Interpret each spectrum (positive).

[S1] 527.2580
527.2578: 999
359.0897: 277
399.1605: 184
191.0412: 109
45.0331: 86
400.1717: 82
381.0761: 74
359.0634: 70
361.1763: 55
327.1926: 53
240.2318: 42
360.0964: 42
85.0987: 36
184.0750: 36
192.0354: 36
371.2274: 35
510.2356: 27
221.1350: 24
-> Fragments with one fitting formula: 45.0331 C2H5O+. No formula scored well. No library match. RT = 37.9 min

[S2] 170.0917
124.0869: 999 (C6H10N3+ (CH2O2 lost))
109.0763: 371 (C6H9N2+ (CH3NO2 lost))
83.0605: 197 (C4H7N2+ (C3H5NO2 lost))
41.0389: 145 (C3H5+)
96.9362: 74
125.0713: 54 (C6H9N2O+ (CH3NO lost))
96.0654: 53
58.0657: 50 (C3H8N+)
68.0491: 33
99.0890: 32
93.9726: 30
97.0759: 26
107.0681: 19
-> [M+H]+ of C7H11N3O2, probably 1-Methyl-L-histidine, Cn1cnc(CC(N)C(=O)O)c1. Class: Carboxylic acids and derivatives. Confidence 0.77. RT = 37.8 min.
Ranked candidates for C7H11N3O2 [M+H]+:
77% 1-Methyl-L-histidine, Cn1cnc(CC(N)C(=O)O)c1
4% 3-methylhistidine, Cn1cncc1CC(N)C(=O)O
19% something else

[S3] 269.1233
156.0747: 999
110.0708: 970 (C5H8N3+)
69.0689: 247 (C5H9+)
67.0524: 216
72.0442: 205 (C3H6NO+)
164.0785: 193
41.0402: 177
124.0855: 164
71.0863: 157 (C5H11+)
148.0831: 146
226.2561: 136
136.0850: 109
112.0885: 105
224.1227: 67
223.1118: 66
205.1623: 56
233.1846: 48
211.0656: 47
-> Ion formula C11H17N4O4+; adduct and structure open. Class: Carboxylic acids and derivatives. Confidence 0.97. RT = 37.6 min

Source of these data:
Organism or sample type: Homo sapiens
Mass spectrometer: 6545 Q-TOF LC/MS
Dataset: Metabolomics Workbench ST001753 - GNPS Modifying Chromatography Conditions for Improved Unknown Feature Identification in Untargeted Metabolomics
